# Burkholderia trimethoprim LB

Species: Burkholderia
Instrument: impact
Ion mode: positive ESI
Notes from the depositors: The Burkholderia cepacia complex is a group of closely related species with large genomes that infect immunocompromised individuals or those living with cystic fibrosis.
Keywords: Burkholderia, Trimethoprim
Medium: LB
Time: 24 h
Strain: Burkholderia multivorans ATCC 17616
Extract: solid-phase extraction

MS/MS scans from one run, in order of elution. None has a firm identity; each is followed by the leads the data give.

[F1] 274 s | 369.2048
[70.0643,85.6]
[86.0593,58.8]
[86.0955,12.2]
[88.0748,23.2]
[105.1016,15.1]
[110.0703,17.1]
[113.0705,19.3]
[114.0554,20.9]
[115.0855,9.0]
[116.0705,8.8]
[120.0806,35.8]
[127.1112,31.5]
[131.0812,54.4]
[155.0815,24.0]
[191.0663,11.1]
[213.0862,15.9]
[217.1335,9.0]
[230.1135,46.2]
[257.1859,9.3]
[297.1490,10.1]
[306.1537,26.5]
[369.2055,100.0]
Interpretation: Small ions: 131.0812 C5H11N2O2+, 116.0705 C5H10NO2+, 115.0855 C5H11N2O+, 114.0554 C5H8NO2+, 113.0705 C5H9N2O+, 105.1016 C4H13N2O+, 88.0748 C4H10NO+, 86.0955 C5H12N+, 86.0593 C4H8NO+, 70.0643 C4H8N+.

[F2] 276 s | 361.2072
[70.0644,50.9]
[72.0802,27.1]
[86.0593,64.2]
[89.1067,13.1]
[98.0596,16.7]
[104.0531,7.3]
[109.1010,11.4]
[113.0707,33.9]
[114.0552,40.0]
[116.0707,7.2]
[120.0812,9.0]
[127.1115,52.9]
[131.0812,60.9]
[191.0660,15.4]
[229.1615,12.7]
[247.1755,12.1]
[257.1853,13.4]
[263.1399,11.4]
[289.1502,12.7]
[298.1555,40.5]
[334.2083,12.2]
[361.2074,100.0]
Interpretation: Best ion formula, uncertain: C15H29N4O6+. The call may need more than this one scan. (p = 0.66).
Chance of each structure for C15H28N4O6 [M+H]+: 11% Lys-Val-Asp, CC(C)C(NC(=O)C(N)CCCCN)C(=O)NC(CC(=O)O)C(=O)O | 89% other
Annotated peaks: 70.0644: C4H8N+ | 72.0802: C4H10N+ | 86.0593: C4H8NO+ | 89.1067: C4H13N2+ | 98.0596: C5H8NO+ | 109.1010: C8H13+ | 113.0707: C5H9N2O+ | 114.0552: C5H8NO2+ | 116.0707: C5H10NO2+ | 127.1115: C8H15O+ | 131.0812: C5H11N2O2+ | 191.0660: C6H11N2O5+ | 247.1755: C10H23N4O3+ | 257.1853: C13H25N2O3+ | 263.1399: C14H19N2O3+ | 289.1502: C11H21N4O5+ | 361.2074: C15H29N4O6+ precursor

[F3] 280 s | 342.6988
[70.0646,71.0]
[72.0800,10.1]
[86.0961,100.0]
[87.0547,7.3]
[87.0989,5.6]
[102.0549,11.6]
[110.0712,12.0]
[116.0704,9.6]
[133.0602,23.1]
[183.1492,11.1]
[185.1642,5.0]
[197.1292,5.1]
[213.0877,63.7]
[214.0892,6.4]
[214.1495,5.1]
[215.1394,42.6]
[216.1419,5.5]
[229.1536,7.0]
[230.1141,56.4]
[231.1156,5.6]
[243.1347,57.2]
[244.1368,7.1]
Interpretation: Small ions: 116.0704 C5H10NO2+, 102.0549 C4H8NO2+, 87.0547 C3H7N2O+, 86.0961 C5H12N+, 72.0800 C4H10N+, 70.0646 C4H8N+.
